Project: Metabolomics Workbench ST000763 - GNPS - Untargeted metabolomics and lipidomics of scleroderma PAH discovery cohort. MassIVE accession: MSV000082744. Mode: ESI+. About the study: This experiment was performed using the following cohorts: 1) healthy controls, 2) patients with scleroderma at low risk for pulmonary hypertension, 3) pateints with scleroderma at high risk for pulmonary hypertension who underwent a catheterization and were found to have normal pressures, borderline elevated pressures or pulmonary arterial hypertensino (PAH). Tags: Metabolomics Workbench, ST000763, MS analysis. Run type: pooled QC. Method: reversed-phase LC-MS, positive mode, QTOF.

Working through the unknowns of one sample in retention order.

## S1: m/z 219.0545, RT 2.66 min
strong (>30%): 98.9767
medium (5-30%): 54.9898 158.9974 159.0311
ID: Reads as metal adduct ion.

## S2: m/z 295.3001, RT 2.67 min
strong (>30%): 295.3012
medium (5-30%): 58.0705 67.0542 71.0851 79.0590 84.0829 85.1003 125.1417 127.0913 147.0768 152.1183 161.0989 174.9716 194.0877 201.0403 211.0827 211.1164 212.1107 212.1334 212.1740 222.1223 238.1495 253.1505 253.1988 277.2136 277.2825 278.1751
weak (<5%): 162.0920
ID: By mass alone: 85.1003 C6H13+, 71.0851 C5H11+, 67.0542 C5H7+.

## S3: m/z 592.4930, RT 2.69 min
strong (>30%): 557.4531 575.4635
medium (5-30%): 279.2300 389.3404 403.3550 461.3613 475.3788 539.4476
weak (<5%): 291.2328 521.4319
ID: Best ion formula, uncertain: C36H66NO5+. This ion alone may not settle the call.

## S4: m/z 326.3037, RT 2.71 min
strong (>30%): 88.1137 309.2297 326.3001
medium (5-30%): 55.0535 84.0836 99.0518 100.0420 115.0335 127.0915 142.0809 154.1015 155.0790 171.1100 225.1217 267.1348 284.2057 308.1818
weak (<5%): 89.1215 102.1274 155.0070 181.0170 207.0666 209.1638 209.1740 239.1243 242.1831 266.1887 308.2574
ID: By mass alone: 102.1274 C6H16N+, 55.0535 C4H7+.

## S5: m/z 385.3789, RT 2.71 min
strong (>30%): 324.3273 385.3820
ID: Formula candidates: C23H49N2O2+ (score 0.35, explains 42%).

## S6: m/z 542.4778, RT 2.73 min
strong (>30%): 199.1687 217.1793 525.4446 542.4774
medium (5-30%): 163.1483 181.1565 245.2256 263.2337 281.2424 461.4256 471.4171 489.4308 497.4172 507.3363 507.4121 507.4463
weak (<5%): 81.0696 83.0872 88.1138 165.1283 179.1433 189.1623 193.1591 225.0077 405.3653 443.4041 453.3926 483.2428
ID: By mass alone: 165.1283 C11H17O+, 163.1483 C12H19+, 81.0696 C6H9+.

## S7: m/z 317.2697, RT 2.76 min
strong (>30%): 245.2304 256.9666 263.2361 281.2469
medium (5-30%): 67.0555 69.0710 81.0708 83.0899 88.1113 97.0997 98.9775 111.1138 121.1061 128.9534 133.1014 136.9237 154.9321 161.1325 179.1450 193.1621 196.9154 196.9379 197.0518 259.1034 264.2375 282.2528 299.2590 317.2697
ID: Ion formula C18H37O4+; adduct and structure open.

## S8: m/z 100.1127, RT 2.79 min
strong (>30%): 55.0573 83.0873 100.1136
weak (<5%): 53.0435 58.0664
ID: Ion formula C6H14N+; adduct and structure open.

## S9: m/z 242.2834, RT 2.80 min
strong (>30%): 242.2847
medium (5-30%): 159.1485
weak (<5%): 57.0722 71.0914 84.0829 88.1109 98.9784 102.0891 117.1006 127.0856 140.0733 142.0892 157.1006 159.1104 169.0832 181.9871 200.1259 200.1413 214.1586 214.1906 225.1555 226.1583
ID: Best ion formula, uncertain: C16H36N+.

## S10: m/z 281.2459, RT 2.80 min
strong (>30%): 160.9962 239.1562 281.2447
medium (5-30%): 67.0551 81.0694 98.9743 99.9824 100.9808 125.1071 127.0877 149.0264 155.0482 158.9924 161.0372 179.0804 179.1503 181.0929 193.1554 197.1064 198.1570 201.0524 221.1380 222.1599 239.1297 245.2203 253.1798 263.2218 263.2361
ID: Precursor loses H2O to 263.2361. By mass alone: 81.0694 C6H9+, 67.0551 C5H7+.

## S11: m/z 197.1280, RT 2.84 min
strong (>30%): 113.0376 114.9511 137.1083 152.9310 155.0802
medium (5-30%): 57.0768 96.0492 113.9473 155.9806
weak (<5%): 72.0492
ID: Precursor loses C2H4O2 to 137.1083. By mass alone: 137.1083 C8H13N2+.

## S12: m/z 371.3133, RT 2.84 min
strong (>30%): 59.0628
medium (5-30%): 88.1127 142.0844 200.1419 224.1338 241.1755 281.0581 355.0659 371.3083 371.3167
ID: Ion formula C22H43O4+; adduct and structure open. A better scan would help confirm this.

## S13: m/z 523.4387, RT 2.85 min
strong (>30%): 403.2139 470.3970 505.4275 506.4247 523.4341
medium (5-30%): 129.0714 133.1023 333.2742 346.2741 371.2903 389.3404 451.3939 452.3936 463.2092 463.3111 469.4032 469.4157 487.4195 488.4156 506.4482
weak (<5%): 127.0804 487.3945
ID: Best ion formula, uncertain: C32H59O5+. A better scan would help confirm this.
Peaks:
  523.4341 precursor
  505.4275 C32H57O4+ loss of H2O
  469.4032 C32H53O2+ loss of 3 H2O
  451.3939 C32H51O+ loss of H8O4
  389.3404 C26H45O2+
  133.1023 C10H13+

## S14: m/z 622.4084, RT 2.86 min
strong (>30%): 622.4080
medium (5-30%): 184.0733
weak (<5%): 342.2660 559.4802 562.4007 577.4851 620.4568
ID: Probably PC 23:1;O, C31H60NO9P, as [M+H]+.
Peaks:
  622.4080 precursor
  342.2660 C19H36NO4+
  184.0733 C5H15NO4P+

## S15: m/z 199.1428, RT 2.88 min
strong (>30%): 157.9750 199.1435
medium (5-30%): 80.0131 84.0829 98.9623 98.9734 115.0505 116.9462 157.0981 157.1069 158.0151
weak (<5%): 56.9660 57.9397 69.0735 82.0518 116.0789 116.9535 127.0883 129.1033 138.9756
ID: By mass alone: 129.1033 C6H13N2O+.
